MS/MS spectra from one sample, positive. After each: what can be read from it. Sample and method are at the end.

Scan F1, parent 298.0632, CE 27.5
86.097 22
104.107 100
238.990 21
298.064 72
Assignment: Formula candidates: C14H14ClFNO3+ 0.10. Mass differences fit C3H9N to 238.990. Small ions: 86.097 C5H12N+. Commonly read as 86.097 (leucine or isoleucine immonium), though other structures fit.

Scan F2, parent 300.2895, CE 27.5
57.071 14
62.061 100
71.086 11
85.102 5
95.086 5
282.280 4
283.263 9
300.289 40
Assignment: [M+H]+ of C18H37NO2; probably Palmitoylethanolamide, CCCCCCCCCCCCCCCC(=O)NCCO or a near isomer. Class: Organonitrogen compounds.
Peak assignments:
57.071 C4H9+
62.061 C2H8NO+
71.086 C5H11+
85.102 C6H13+
95.086 C7H11+
282.280 C18H36NO+ loss of H2O
283.263 C18H35O2+ loss of NH3
300.289 C18H38NO2+ (precursor)
Possible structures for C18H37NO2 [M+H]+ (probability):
Palmitoylethanolamide, CCCCCCCCCCCCCCCC(=O)NCCO: 0.88
none of these: 0.12

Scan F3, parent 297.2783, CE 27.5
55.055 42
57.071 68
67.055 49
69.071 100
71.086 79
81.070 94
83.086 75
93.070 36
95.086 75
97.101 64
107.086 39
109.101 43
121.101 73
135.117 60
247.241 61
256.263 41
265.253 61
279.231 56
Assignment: A weak lead: FA 18:1 methyl ester, C19H36O2, [M+H]+.
Peak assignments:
55.055 C4H7+
57.071 C4H9+
67.055 C5H7+
69.071 C5H9+
71.086 C5H11+
81.070 C6H9+
83.086 C6H11+
93.070 C7H9+
95.086 C7H11+
97.101 C7H13+
107.086 C8H11+
109.101 C8H13+
121.101 C9H13+
135.117 C10H15+
247.241 C18H31+ loss of CH6O2
265.253 C18H33O+ loss of CH4O

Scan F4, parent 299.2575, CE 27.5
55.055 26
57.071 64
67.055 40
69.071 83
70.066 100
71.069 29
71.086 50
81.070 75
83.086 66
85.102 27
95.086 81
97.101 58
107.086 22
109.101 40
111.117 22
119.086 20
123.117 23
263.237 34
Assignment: Mass differences fit 2 H2O to 263.237. Small ions: 123.117 C9H15+, 111.117 C8H15+, 109.101 C8H13+, 97.101 C7H13+, 95.086 C7H11+, 85.102 C6H13+, 83.086 C6H11+, 81.070 C6H9+, 71.086 C5H11+, 70.066 C4H8N+, 69.071 C5H9+, 67.055 C5H7+, 55.055 C4H7+. Commonly read as 70.066 (proline immonium), though other structures fit.

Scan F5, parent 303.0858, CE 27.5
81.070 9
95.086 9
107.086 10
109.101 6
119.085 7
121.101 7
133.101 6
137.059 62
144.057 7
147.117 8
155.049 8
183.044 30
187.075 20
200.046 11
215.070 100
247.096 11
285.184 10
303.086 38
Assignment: Tentatively COc1cc(C=O)cc(-c2cc(C=O)cc(OC)c2O)c1O (C16H14O6, [M+H]+).
Peak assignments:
81.070 C6H9+
107.086 C8H11+
119.085 C9H11+
137.059 C8H9O2+
155.049 C11H7O+
183.044 C12H7O2+
187.075 C12H11O2+
215.070 C13H11O3+ loss of C3H4O3
247.096 C14H15O4+ loss of C2O2
303.086 C16H15O6+ (precursor)
Possible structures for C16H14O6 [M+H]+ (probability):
COc1cc(C=O)cc(-c2cc(C=O)cc(OC)c2O)c1O: 0.69
COc1c(O)cc(C=O)cc1-c1cc(C=O)cc(O)c1OC: 0.05
COc1cc(C=O)ccc1Oc1cc(C=O)cc(OC)c1O: 0.04
none of these: 0.22

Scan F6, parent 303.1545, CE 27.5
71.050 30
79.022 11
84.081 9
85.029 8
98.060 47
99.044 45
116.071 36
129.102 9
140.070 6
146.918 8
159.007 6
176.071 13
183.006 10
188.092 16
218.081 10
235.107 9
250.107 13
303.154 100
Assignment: Tentatively Mycosporine glutaminol, COC1=C(NC(CO)CCC(N)=O)CC(O)(CO)CC1=O (C13H22N2O6, [M+H]+). Class: Carboxylic acids and derivatives.
Peak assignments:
71.050 C4H7O+
84.081 C5H10N+
85.029 C4H5O2+
98.060 C5H8NO+
99.044 C5H7O2+
116.071 C5H10NO2+
129.102 C6H13N2O+
140.070 C7H10NO2+
176.071 C10H10NO2+
188.092 C8H14NO4+
218.081 C12H12NO3+ loss of CH11NO3
235.107 C12H15N2O3+ loss of CH8O3
250.107 C13H16NO4+ loss of 2 H2O + NH3
303.154 C13H23N2O6+ (precursor)
Possible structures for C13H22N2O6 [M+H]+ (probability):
Mycosporine glutaminol, COC1=C(NC(CO)CCC(N)=O)CC(O)(CO)CC1=O: 0.60
Mycosporine-ornithine, COC1=C(NCCCC(N)C(=O)O)CC(O)(CO)CC1=O: 0.07
none of these: 0.33

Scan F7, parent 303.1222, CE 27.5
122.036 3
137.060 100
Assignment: Tentative composition C17H19O5+.
Peak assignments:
137.060 C8H9O2+

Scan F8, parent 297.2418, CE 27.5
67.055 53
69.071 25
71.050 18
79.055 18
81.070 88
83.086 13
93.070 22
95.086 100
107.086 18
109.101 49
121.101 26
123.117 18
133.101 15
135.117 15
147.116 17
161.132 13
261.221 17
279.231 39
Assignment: A weak lead: FA 18:1;O2, C18H34O4, [M+H-H2O]+.
Peak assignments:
67.055 C5H7+
69.071 C5H9+
71.050 C4H7O+
79.055 C6H7+
81.070 C6H9+
83.086 C6H11+
93.070 C7H9+
95.086 C7H11+
107.086 C8H11+
109.101 C8H13+
121.101 C9H13+
123.117 C9H15+
133.101 C10H13+
135.117 C10H15+
147.116 C11H15+
161.132 C12H17+
261.221 C18H29O+ loss of 2 H2O
279.231 C18H31O2+ loss of H2O

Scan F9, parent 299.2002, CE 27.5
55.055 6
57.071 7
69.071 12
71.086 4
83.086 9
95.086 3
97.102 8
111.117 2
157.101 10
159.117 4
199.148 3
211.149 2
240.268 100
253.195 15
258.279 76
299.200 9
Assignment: Tentative composition C20H27O2+. Some main peaks are unassigned, so the spectrum may be mixed.

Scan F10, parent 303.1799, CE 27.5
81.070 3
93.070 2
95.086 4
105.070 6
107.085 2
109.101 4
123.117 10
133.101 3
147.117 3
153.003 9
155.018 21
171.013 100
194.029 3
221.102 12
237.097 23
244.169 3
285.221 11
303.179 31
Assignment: Mass differences fit C6H12O6 to 123.117. Small ions: 123.117 C9H15+, 105.070 C8H9+.

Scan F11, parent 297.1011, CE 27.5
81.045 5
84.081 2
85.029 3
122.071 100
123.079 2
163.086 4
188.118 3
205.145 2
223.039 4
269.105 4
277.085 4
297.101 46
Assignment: Tentative composition C12H17N4O3S+.
Peak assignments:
81.045 C4H5N2+
122.071 C6H8N3+
163.086 C9H11N2O+
297.101 C12H17N4O3S+ (precursor)

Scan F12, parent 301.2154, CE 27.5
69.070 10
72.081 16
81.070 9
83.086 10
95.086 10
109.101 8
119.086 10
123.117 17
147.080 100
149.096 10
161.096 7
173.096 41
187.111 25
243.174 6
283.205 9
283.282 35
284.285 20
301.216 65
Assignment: Likely formula C20H28O2 ([M+H]+, ion C20H29O2+).
Peak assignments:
69.070 C5H9+
81.070 C6H9+
83.086 C6H11+
95.086 C7H11+
109.101 C8H13+
119.086 C9H11+
123.117 C9H15+
147.080 C10H11O+
149.096 C10H13O+
161.096 C11H13O+
173.096 C12H13O+
187.111 C13H15O+
243.174 C17H23O+ loss of C3H6O
283.205 C20H27O+ loss of H2O
301.216 C20H29O2+ (precursor)
Possible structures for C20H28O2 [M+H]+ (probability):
Spruceanol, C=Cc1c(C)c(O)cc2c1CCC1C2(C)CCC(O)C1(C)C: 0.30
C=CC12C=C(C)C(=O)C=C1C1(C)CCC(O)C(C)(C)C1CC2: 0.11
C=CC1(C)C=C2CCC3C(C)(CCC(O)C3(C)C)C2=CC1=O: 0.03
none of these: 0.56

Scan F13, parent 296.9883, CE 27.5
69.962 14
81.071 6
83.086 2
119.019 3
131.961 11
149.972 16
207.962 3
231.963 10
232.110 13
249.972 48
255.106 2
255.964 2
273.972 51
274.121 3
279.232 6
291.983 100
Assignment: Reads as inorganic or metal-containing ion.

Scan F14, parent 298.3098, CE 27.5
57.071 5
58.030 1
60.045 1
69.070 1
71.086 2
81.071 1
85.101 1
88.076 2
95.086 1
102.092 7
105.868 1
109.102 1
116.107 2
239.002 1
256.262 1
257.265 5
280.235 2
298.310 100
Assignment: Likely formula C19H39NO ([M+H]+, ion C19H40NO+).
Peak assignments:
57.071 C4H9+
58.030 C2H4NO+
60.045 C2H6NO+
69.070 C5H9+
71.086 C5H11+
81.071 C6H9+
85.101 C6H13+
88.076 C4H10NO+
95.086 C7H11+
102.092 C5H12NO+
109.102 C8H13+
116.107 C6H14NO+
298.310 C19H40NO+ (precursor)

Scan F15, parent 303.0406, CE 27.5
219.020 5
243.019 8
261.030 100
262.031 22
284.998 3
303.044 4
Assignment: Formula candidates: C11H13Cl2N4O2+ 0.20. Mass differences fit C2H2O to 261.030.

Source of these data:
Source given for the study: Oryza sativa
Mass spectrometer: Q Exactive
Project: Reference metabolome of Oryza sativa, several tissues, redundant spectra removed
